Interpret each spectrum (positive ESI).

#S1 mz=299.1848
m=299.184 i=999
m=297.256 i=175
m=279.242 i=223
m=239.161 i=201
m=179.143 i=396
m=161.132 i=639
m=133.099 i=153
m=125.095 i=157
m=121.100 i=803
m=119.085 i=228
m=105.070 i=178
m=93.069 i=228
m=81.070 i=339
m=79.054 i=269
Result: Best ion formula, uncertain: C16H27O5+. Elutes at 3.6 min.
Fragment ions: 79.054 = C6H7+ | 81.070 = C6H9+ | 93.069 = C7H9+ | 105.070 = C8H9+ | 119.085 = C9H11+ | 121.100 = C9H13+ | 125.095 = C8H13O+ | 161.132 = C12H17+ | 179.143 = C12H19O+ | 299.184 = C16H27O5+ (precursor)

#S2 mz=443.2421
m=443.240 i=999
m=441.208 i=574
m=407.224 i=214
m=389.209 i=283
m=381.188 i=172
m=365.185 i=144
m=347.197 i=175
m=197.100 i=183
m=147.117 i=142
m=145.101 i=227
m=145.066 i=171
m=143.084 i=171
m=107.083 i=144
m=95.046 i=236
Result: Precursor loses 3 H2O to 389.209. Elutes at 3.5 min.

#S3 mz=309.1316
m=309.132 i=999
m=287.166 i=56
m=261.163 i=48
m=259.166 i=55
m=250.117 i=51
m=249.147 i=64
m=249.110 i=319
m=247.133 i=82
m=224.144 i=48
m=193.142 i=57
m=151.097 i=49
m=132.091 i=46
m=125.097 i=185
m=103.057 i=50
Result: Precursor loses C2H4O2 to 249.110. Fragments with one fitting formula: 151.097 C7H11N4+. Elutes at 3.5 min.

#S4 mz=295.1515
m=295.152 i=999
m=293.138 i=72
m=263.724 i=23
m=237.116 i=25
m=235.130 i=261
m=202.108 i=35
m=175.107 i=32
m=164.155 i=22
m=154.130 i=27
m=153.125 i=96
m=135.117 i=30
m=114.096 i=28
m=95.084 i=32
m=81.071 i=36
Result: Ion C14H24NaO5+, likely [M+Na]+ of C14H24O5; structure open. This scan alone may not settle the call. Elutes at 3.4 min.
Ranked candidates for C14H24O5 [M+Na]+: 0.29 CC(=O)OC1CC(C(C)(C)O)C(OC(C)=O)CC1C | 0.04 CC(=O)OCC(C)C1OCC(OC(C)=O)C(C)C1C | 0.04 CCC1(C(C)C)OC(OC(C)=O)C(OC(C)=O)C1C | 0.03 [(3R,4S)-2-acetyloxy-4,5,5-triethyloxolan-3-yl] acetate, CCC1C(OC(C)=O)C(OC(C)=O)OC1(CC)CC | 0.60 other
Fragment ions: 135.117 = C10H15+ | 153.125 = C8H18NaO+ | 235.130 = C12H20NaO3+ (C2H4O2 lost) | 295.152 = C14H24NaO5+ (precursor)

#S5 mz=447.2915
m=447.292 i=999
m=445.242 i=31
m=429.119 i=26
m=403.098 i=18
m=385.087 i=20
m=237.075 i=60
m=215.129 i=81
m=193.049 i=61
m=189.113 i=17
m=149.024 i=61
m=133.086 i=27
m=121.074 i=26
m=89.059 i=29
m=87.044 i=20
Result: Best ion formula, uncertain: C21H44NaO8+. Another ion of the same compound would help confirm this. Elutes at 3.2 min.

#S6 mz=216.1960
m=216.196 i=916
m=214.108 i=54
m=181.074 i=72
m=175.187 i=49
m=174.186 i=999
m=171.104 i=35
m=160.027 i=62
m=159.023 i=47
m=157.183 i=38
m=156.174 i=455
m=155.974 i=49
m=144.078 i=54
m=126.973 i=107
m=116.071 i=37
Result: Ion formula C12H26NO2+; adduct and structure open. This scan alone may not settle the call. Elutes at 3.5 min.

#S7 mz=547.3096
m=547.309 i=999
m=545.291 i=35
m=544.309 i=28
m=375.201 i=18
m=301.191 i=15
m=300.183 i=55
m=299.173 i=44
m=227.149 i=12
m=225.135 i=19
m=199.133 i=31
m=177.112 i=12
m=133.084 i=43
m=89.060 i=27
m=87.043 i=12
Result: Best ion formula, uncertain: C23H43N6O9+. The call may need more than this one scan. Elutes at 3.2 min.

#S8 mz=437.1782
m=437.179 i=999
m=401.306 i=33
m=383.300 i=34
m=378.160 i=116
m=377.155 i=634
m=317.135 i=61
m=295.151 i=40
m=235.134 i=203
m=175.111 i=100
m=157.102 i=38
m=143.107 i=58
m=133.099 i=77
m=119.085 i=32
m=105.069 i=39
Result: Best ion formula, uncertain: C20H30NaO9+. This scan alone may not settle the call. Elutes at 3.3 min.
Fragment ions: 105.069 = C8H9+ | 119.085 = C9H11+ | 175.111 = C12H15O+ | 317.135 = C16H22NaO5+ | 377.155 = C18H26NaO7+ (C2H4O2 lost) | 437.179 = C20H30NaO9+ (precursor)

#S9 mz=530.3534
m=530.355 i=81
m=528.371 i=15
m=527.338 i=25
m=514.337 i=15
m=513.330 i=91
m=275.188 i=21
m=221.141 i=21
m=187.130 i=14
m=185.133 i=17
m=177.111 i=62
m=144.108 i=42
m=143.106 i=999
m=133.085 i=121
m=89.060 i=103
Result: Likely CCCCCC(=O)OCCOCCOCCOCCOCCOCCOCCOCCOCCO (C24H48O11, [M+NH4]+). Likely class: Fatty Acyls. Elutes at 3.3 min.
Ranked candidates for C24H48O11 [M+NH4]+: 0.72 CCCCCC(=O)OCCOCCOCCOCCOCCOCCOCCOCCOCCO | 0.28 other
Fragment ions: 89.060 = C4H9O2+ (*CCOCCO) | 133.085 = C6H13O3+ (*CCOCCOCCO) | 143.106 = C8H15O2+ (*CCOC(=O)CCCCC) | 177.111 = C8H17O4+ (*CCOCCOCCOCCO) | 530.355 = C24H52NO11+ (precursor)

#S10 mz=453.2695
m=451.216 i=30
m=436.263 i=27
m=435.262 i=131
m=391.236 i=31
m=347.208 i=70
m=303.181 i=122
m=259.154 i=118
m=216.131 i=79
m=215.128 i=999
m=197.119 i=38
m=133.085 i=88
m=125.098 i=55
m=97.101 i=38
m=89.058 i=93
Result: Best ion formula, uncertain: C21H41O10+. This scan alone may not settle the call. Elutes at 3.0 min.

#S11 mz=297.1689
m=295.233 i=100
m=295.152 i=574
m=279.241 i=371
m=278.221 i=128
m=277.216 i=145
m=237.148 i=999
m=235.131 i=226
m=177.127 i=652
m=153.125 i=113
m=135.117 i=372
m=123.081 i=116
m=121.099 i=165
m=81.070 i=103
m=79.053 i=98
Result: Best ion formula, uncertain: C16H25O5+. This scan alone may not settle the call. Elutes at 3.6 min.

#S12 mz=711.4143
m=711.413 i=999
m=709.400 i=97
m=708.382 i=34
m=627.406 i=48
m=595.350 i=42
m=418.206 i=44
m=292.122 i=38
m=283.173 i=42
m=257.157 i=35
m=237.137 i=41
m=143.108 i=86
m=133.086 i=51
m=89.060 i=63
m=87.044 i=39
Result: Fragments with one fitting formula: 87.044 C4H7O2+. Elutes at 3.5 min.

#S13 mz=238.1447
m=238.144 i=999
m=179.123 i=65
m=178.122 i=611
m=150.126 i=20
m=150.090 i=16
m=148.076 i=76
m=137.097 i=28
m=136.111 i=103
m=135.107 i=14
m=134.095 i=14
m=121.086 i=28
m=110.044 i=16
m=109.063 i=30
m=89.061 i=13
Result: Ion C13H20NO3+, likely [M+H]+ of C13H19NO3; structure open. This scan alone may not settle the call. Elutes at 3.4 min.
Fragment ions: 121.086 = C5H13O3+ | 136.111 = C9H14N+ | 148.076 = C9H10NO+ (C4H10O2 lost) | 178.122 = C11H16NO+ (C2H4O2 lost) | 238.144 = C13H20NO3+ (precursor)

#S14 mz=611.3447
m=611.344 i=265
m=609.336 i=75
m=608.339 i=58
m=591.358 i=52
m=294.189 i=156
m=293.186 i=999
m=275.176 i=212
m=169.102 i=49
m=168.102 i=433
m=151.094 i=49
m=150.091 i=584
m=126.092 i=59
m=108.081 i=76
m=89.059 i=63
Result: Fragments with one fitting formula: 150.091 C9H12NO+, 89.059 C4H9O2+. Elutes at 3.3 min.

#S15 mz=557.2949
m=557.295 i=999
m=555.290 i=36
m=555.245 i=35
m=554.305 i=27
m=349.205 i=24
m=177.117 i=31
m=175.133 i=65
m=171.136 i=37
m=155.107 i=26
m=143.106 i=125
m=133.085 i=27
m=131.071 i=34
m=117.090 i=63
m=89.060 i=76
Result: Fragments with one fitting formula: 143.106 C8H15O2+, 133.085 C6H13O3+, 117.090 C6H13O2+, 89.060 C4H9O2+. Often a marker: 133.085 (polyethylene glycol unit), 89.060 (polyethylene glycol unit); isomers are possible. Elutes at 3.6 min.

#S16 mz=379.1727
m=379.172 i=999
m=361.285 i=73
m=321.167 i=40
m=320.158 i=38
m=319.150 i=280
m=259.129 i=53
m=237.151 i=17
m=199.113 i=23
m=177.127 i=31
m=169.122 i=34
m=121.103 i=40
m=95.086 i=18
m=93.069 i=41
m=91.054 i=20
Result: Best ion formula, uncertain: C18H28NaO7+. Elutes at 3.5 min.
Fragment ions: 91.054 = C7H7+ | 93.069 = C7H9+ | 95.086 = C7H11+ | 169.122 = C10H17O2+ | 177.127 = C12H17O+ | 259.129 = C14H20NaO3+ | 319.150 = C16H24NaO5+ (C2H4O2 lost) | 320.158 = C16H25NaO5+• | 321.167 = C16H26NaO5+ (C2H2O2 lost) | 379.172 = C18H28NaO7+ (precursor)

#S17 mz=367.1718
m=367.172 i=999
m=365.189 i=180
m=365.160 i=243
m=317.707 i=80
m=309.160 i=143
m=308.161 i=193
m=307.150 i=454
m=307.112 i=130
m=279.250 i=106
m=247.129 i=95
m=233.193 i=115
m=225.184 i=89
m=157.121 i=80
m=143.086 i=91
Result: Ion formula C17H28NaO7+; adduct and structure open. This scan alone may not settle the call. Elutes at 3.5 min.

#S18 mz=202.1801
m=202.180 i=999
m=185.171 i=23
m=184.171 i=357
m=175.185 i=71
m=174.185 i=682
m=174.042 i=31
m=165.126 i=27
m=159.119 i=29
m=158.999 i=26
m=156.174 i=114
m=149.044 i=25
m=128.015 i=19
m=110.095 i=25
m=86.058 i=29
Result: Ion formula C11H24NO2+; adduct and structure open. This scan alone may not settle the call. Elutes at 3.4 min.
Ranked candidates for C11H23NO2 [M+H]+: 0.28 11-aminoundecanoicacid, NCCCCCCCCCCC(=O)O | 0.72 other
Fragment ions: 156.174 = C10H22N+ (CH2O2 lost) | 174.185 = C10H24NO+ (CO lost) | 202.180 = C11H24NO2+ (precursor)

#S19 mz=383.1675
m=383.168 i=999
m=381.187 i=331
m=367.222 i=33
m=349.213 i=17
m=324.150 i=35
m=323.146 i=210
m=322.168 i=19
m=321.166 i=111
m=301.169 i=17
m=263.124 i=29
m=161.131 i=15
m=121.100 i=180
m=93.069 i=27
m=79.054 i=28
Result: Ion C17H28NaO8+, likely [M+Na]+ of C17H28O8; structure open. Elutes at 3.6 min.

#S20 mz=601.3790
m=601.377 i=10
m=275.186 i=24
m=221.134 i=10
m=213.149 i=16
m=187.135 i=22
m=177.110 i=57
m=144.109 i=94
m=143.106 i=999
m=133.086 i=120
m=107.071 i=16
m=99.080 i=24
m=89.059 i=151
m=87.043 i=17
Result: Best ion formula, uncertain: C28H57O13+. Elutes at 3.4 min.
Ranked candidates for C28H56O13 [M+H]+: 0.48 CCCCCC(=O)OCCOCCOCCOCCOCCOCCOCCOCCOCCOCCOCCO | 0.52 other
Fragment ions: 89.059 = C4H9O2+ | 133.086 = C6H13O3+ | 143.106 = C8H15O2+ | 601.377 = C28H57O13+ (precursor)

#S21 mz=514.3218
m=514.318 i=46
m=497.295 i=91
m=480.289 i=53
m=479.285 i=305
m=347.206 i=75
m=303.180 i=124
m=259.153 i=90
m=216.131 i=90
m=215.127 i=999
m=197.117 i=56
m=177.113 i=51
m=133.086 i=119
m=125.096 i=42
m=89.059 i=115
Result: Ion C23H48NO11+, likely [M+NH4]+ of C23H44O11; structure open. Elutes at 3.0 min.
Fragment ions: 89.059 = C4H9O2+ | 125.096 = C8H13O+ | 133.086 = C6H13O3+ | 197.117 = C11H17O3+ | 215.127 = C11H19O4+ | 259.153 = C13H23O5+ | 514.318 = C23H48NO11+ (precursor)

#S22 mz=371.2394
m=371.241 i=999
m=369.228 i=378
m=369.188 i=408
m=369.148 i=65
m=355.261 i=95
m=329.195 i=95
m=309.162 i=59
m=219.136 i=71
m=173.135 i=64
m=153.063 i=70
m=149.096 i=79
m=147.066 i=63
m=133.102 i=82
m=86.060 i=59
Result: Fragments with one fitting formula: 149.096 C10H13O+, 147.066 C7H7N4+, 86.060 C4H8NO+. Elutes at 3.6 min.

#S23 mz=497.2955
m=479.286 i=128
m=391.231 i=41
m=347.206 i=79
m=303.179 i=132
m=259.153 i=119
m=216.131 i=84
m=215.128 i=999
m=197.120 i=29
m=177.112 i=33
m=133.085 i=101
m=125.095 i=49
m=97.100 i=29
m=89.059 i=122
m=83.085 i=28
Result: Ion C23H45O11+, likely [M+H]+ of C23H44O11; structure open. Elutes at 3.0 min.
Ranked candidates for C23H44O11 [M+H]+: 0.08 O=C(CCCCCCCC(=O)OCCOCCOCCOCCO)OCCOCCOCCO (in silico) | 0.05 O=C(O)CCCCCCCC(=O)OCCOCCOCCOCCOCCOCCOCCO (in silico) | 0.87 other
Fragment ions: 89.059 = C4H9O2+ | 125.095 = C8H13O+ | 133.085 = C6H13O3+ | 215.128 = C11H19O4+ | 259.153 = C13H23O5+ | 303.179 = C15H27O6+ | 347.206 = C17H31O7+ | 391.231 = C19H35O8+

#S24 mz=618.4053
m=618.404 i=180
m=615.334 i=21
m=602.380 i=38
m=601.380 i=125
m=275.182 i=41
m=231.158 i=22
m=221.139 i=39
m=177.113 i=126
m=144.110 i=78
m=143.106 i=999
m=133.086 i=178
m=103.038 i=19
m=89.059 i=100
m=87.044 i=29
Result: Tentatively CCCCCC(=O)OCCOCCOCCOCCOCCOCCOCCOCCOCCOCCOCCO (C28H56O13, [M+NH4]+). Elutes at 3.4 min.
Ranked candidates for C28H56O13 [M+NH4]+: 0.69 CCCCCC(=O)OCCOCCOCCOCCOCCOCCOCCOCCOCCOCCOCCO | 0.03 CCC(C)(C)C(=O)OCCOCCOCCOCCOCCOCCOCCOCCOCCOCCOCCO | 0.28 other
Fragment ions: 89.059 = C4H9O2+ | 133.086 = C6H13O3+ | 143.106 = C8H15O2+ | 618.404 = C28H60NO13+ (precursor)

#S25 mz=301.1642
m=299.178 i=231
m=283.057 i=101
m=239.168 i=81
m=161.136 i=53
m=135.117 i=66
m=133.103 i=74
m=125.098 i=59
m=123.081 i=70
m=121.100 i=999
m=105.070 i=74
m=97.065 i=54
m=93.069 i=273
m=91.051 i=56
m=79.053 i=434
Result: Best ion formula, uncertain: C15H25O6+. This scan alone may not settle the call. Elutes at 3.6 min.
Fragment ions: 79.053 = C6H7+ | 93.069 = C7H9+ | 97.065 = C6H9O+ | 105.070 = C8H9+ | 121.100 = C9H13+ | 123.081 = C8H11O+ | 135.117 = C10H15+

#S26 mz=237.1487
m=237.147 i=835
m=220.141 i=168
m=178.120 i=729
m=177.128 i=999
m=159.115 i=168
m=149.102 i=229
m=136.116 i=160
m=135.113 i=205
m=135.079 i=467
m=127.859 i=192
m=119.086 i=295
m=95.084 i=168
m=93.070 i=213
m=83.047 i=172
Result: Ion formula C14H21O3+; adduct and structure open. This scan alone may not settle the call. Some main peaks are unassigned, so the spectrum may be mixed. Elutes at 3.5 min.

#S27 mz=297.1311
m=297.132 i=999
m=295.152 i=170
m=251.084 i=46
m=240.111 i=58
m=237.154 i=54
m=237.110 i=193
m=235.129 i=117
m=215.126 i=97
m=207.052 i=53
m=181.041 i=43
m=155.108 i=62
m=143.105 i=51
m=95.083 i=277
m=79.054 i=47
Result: Precursor loses C2H4O2 to 237.110. Fragments with one fitting formula: 79.054 C6H7+. Elutes at 3.3 min.

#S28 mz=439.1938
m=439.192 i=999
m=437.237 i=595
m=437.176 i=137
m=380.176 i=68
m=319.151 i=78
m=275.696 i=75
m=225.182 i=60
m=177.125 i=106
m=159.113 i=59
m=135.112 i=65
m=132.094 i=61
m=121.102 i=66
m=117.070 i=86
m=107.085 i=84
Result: Best ion formula, uncertain: C20H32NaO9+. This scan alone may not settle the call. Elutes at 3.6 min.

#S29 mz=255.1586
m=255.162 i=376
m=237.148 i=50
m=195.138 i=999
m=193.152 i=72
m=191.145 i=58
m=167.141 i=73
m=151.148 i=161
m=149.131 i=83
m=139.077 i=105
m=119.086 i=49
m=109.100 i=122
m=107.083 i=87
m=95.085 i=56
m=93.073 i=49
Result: Best ion formula, uncertain: C14H23O4+. This scan alone may not settle the call. Elutes at 3.5 min.

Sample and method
Sample origin: Homo sapiens
Instrument: maXis
Material: feces (swab extract)
Extract: 90% ethanol-water
Data set: AMG Veg 500 09222016
Tags: fecal, American Gut, plant eaters
Accession: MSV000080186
